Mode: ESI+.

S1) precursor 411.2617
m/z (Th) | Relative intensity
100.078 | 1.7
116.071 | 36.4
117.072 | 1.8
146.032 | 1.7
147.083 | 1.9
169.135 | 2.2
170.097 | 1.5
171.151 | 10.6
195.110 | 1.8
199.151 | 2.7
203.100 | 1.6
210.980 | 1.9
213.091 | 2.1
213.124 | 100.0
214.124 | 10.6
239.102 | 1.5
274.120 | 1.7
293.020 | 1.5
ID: [M+H]+ of C20H34N4O5; probably CC(C)C(N)C(=O)NC(C(=O)N1CCCC1C(=O)N1CCCC1C(=O)O)C(C)C or a near isomer. Likely class: Polypeptides. Confidence 0.77. Elutes at 125 s.
Chance of each structure for C20H34N4O5 [M+H]+: CC(C)C(N)C(=O)NC(C(=O)N1CCCC1C(=O)N1CCCC1C(=O)O)C(C)C: 0.77; other: 0.23

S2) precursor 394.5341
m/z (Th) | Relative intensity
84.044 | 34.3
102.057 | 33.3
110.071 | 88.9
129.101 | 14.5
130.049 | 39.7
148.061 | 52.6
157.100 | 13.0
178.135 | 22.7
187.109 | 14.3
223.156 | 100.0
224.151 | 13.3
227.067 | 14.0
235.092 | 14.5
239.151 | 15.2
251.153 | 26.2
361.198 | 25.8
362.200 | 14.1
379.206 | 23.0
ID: Fragments with one fitting formula: 148.061 C5H10NO4+, 130.049 C5H8NO3+, 110.071 C5H8N3+, 84.044 C4H6NO+. Possible markers: 110.071 (histidine immonium), 84.044 (glutamate or glutamine fragment). Elutes at 132 s.

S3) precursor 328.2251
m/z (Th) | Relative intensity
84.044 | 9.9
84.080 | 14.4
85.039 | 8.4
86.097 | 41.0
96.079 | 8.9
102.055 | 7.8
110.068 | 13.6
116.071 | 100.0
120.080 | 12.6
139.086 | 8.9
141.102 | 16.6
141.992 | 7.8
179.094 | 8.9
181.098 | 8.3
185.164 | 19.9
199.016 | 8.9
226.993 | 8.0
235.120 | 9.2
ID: C16H30N3O4+; most likely C16H29N3O4 as [M+H]+. No structure assigned. This scan alone may not settle the call. Confidence 0.86. Elutes at 137 s.

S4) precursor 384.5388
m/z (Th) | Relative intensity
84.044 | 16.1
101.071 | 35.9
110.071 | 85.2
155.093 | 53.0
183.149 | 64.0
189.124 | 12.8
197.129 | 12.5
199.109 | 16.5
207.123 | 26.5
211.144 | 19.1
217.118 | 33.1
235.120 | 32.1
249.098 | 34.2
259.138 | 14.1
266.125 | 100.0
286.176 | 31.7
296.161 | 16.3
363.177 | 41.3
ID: Fragments with one fitting formula: 155.093 C6H11N4O+, 110.071 C5H8N3+, 101.071 C4H9N2O+, 84.044 C4H6NO+. Possible markers: 110.071 (histidine immonium), 84.044 (glutamate or glutamine fragment). Elutes at 141 s.

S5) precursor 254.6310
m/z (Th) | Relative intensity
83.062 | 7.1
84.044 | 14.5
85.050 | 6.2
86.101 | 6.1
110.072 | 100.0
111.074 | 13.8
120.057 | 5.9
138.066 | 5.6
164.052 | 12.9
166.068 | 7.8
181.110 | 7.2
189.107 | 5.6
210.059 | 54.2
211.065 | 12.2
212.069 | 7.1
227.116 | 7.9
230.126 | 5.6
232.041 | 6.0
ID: No confident match or formula. Elutes at 141 s.

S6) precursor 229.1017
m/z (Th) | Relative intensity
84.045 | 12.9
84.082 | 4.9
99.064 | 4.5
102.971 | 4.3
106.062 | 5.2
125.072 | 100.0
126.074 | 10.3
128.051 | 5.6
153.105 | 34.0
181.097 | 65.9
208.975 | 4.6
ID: Neutral losses: CH4S to 181.097. Composition C10H17N2O2S+; not identified further. This scan alone may not settle the call. Elutes at 142 s.

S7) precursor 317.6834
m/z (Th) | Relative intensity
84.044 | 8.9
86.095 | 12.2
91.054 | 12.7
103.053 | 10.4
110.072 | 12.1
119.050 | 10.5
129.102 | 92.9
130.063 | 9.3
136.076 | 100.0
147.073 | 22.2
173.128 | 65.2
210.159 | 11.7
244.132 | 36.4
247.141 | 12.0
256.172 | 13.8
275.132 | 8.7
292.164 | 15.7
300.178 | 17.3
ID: Fragments with one fitting formula: 91.054 C7H7+, 84.044 C4H6NO+. Elutes at 142 s.

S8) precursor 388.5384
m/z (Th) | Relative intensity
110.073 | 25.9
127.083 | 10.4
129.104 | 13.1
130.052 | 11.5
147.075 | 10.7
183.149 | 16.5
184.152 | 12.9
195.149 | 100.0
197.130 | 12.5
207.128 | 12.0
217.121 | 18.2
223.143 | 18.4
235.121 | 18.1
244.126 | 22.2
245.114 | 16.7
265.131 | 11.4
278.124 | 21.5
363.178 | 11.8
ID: No confident match or formula. Elutes at 149 s.

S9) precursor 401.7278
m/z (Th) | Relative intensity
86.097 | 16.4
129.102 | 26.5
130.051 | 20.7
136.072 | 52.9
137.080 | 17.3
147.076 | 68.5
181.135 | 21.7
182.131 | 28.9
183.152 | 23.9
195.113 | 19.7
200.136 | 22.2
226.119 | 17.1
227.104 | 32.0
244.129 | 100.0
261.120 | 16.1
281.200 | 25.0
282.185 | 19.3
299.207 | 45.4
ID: Fragments with one fitting formula: 147.076 C5H11N2O3+, 129.102 C6H13N2O+, 86.097 C5H12N+. Possible markers: 86.097 (leucine or isoleucine immonium). Elutes at 151 s.

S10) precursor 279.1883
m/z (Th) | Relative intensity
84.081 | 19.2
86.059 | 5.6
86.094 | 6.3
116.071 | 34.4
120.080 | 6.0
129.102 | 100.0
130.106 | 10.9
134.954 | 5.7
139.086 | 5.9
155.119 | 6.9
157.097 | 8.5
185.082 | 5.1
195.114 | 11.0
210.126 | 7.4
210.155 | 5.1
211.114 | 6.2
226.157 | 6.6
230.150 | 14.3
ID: Fragments with one fitting formula: 84.081 C5H10N+. Possible markers: 84.081 (lysine or pipecolate immonium). Elutes at 152 s.

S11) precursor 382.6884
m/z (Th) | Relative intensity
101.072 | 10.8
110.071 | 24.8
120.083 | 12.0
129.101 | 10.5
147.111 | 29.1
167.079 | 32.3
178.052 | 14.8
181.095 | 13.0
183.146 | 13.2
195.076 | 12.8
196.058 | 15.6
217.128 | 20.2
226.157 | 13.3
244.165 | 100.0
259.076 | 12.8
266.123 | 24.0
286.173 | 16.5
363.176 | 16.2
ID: Fragments with one fitting formula: 110.071 C5H8N3+. Possible markers: 110.071 (histidine immonium). Elutes at 153 s.

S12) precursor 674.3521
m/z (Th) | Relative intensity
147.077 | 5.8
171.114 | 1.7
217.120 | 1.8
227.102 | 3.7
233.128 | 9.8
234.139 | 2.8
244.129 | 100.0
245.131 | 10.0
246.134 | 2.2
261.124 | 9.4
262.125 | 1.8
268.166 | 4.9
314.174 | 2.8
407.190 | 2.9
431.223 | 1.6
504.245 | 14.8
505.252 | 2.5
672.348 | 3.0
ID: [M+H]+ of C32H47N7O9; a weak lead is CC(N)C(=O)NC(C(=O)N1CCCC1C(=O)NC(Cc1ccc(O)cc1)C(=O)N1CCCC1C(=O)NC(CCC(N)=O)C(=O)O)C(C)C or something close to it. Confidence 0.50. Elutes at 161 s.
Chance of each structure for C32H47N7O9 [M+H]+: CC(N)C(=O)NC(C(=O)N1CCCC1C(=O)NC(Cc1ccc(O)cc1)C(=O)N1CCCC1C(=O)NC(CCC(N)=O)C(=O)O)C(C)C: 0.50; other: 0.50

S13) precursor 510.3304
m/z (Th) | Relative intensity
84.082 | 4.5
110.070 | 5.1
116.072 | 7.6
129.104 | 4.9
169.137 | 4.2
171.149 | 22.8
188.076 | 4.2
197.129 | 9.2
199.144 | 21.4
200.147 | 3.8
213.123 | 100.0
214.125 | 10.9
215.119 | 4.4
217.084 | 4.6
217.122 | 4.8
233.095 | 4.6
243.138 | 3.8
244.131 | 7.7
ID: [M+H]+ of C25H43N5O6; probably CC(C)C(N)C(=O)NC(C(=O)NC(C(=O)N1CCCC1C(=O)N1CCCC1C(=O)O)C(C)C)C(C)C or a near isomer. Confidence 0.73. Elutes at 165 s.
Chance of each structure for C25H43N5O6 [M+H]+: CC(C)C(N)C(=O)NC(C(=O)NC(C(=O)N1CCCC1C(=O)N1CCCC1C(=O)O)C(C)C)C(C)C: 0.73; other: 0.27

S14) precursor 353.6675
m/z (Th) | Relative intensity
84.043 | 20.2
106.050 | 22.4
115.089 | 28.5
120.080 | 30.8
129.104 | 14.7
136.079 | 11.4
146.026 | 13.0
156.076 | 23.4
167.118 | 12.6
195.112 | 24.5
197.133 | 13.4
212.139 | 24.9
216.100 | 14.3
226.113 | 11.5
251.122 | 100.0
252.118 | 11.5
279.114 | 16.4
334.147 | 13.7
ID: Fragments with one fitting formula: 120.080 C8H10N+, 106.050 C3H8NO3+. Possible markers: 120.080 (phenylalanine immonium). Elutes at 165 s.

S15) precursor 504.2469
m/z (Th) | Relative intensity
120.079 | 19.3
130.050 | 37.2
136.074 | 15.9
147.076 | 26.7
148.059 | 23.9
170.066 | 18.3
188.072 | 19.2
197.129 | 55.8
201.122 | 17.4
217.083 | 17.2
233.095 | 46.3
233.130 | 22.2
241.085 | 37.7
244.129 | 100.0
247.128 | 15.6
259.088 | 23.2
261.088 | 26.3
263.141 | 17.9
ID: Best ion formula, uncertain: C24H34N5O7+. This spectrum alone may not be enough to confirm it. Confidence 0.65. Elutes at 166 s.
Chance of each structure for C24H33N5O7 [M+H]+: NC(=O)CCC(NC(=O)C1CCCN1C(=O)C(Cc1ccc(O)cc1)NC(=O)C1CCCN1)C(=O)O (in silico): 0.10; other: 0.90

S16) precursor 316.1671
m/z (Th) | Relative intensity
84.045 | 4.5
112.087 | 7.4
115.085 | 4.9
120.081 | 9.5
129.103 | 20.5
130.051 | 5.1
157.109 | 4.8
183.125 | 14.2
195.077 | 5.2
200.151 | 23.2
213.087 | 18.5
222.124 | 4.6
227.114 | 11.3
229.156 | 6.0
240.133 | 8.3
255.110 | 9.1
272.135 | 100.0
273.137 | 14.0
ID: Fragments with one fitting formula: 120.081 C8H10N+, 112.087 C5H10N3+. Elutes at 167 s.

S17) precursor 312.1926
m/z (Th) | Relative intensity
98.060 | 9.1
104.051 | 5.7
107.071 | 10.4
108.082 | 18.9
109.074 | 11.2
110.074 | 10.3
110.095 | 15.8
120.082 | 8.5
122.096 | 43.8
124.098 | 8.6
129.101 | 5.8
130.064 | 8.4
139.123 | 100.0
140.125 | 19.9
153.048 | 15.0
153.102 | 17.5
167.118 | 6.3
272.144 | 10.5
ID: Best ion formula, uncertain: C15H26N3O4+. Another ion of the same compound would help confirm this. Confidence 0.61. Elutes at 167 s.

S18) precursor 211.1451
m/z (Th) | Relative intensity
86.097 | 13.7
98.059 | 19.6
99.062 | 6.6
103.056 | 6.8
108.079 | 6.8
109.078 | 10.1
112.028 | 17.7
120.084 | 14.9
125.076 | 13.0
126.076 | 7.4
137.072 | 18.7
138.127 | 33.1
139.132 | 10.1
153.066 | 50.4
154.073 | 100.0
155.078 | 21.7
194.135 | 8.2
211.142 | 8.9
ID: [M+H]+ of C11H18N2O2; a weak lead is Cyclo(proline-leucine), CC(C)CC1NC(=O)C2CCCN2C1=O or something close to it. Confidence 0.58. Elutes at 170 s.
Chance of each structure for C11H18N2O2 [M+H]+: Cyclo(proline-leucine), CC(C)CC1NC(=O)C2CCCN2C1=O: 0.58; other: 0.42

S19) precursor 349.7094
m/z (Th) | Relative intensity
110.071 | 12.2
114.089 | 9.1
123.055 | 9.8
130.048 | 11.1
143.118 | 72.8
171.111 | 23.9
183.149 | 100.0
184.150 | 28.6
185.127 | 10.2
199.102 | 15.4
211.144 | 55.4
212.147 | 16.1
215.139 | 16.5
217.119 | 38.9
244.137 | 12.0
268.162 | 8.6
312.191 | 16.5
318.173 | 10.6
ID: Fragments with one fitting formula: 143.118 C7H15N2O+, 110.071 C5H8N3+. Elutes at 171 s.

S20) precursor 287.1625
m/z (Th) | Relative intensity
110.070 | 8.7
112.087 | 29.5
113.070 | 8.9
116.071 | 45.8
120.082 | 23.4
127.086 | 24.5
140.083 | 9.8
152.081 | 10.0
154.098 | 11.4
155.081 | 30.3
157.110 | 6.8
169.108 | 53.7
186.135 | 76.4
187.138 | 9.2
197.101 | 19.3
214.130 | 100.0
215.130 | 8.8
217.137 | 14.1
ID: Fragments with one fitting formula: 169.108 C7H13N4O+, 116.071 C5H10NO2+. Elutes at 172 s.

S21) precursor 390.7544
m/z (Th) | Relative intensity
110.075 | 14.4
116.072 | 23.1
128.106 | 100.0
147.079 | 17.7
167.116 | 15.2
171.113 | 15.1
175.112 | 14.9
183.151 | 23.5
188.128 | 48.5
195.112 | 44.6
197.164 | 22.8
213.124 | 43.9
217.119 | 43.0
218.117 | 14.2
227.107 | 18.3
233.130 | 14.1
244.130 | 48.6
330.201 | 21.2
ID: Fragments with one fitting formula: 171.113 C8H15N2O2+. Elutes at 173 s.

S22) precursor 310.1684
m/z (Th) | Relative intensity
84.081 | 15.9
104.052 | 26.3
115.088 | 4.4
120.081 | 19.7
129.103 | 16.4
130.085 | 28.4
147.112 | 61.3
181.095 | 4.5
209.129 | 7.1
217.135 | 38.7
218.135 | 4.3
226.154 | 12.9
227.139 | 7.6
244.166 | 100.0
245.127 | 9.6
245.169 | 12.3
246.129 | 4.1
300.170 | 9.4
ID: Fragments with one fitting formula: 129.103 C6H13N2O+, 120.081 C8H10N+. Possible markers: 120.081 (phenylalanine immonium). Elutes at 174 s.

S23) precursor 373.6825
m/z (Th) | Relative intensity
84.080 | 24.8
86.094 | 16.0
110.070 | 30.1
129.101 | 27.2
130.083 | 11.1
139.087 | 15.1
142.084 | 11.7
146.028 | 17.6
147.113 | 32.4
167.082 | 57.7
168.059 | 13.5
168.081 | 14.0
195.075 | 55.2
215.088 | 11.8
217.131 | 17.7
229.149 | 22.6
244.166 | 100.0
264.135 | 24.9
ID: Fragments with one fitting formula: 168.081 C12H10N+, 167.082 C8H11N2O2+, 147.113 C6H15N2O2+. Elutes at 175 s.

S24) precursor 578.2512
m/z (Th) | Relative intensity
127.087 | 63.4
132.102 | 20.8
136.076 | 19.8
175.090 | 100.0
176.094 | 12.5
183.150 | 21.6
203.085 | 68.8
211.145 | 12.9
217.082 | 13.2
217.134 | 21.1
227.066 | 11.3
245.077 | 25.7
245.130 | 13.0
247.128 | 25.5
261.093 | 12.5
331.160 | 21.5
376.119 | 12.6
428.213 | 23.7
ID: C23H40N5O10S+; most likely C23H39N5O10S as [M+H]+. No structure assigned. This scan alone may not settle the call. Confidence 0.90. Elutes at 176 s.

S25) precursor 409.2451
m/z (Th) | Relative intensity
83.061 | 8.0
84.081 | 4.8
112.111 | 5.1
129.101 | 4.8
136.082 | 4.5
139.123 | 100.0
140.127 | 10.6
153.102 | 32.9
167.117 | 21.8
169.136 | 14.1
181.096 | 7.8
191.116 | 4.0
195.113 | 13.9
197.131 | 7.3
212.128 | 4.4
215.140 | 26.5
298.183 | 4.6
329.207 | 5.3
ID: Best ion formula, uncertain: C20H33N4O5+. This spectrum alone may not be enough to confirm it. Confidence 0.66. Elutes at 177 s.
Chance of each structure for C20H32N4O5 [M+H]+: CC(C)C(NC(=O)C1CCCN1C(=O)C1CCCN1C(=O)C1CCCN1)C(=O)O (in silico): 0.14; other: 0.86

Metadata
Acquired on: maXis
Setting: bioreactor
Treatment: Cholic acid
Time: 3 h
Title: Bile Acid Bioreactor Samples
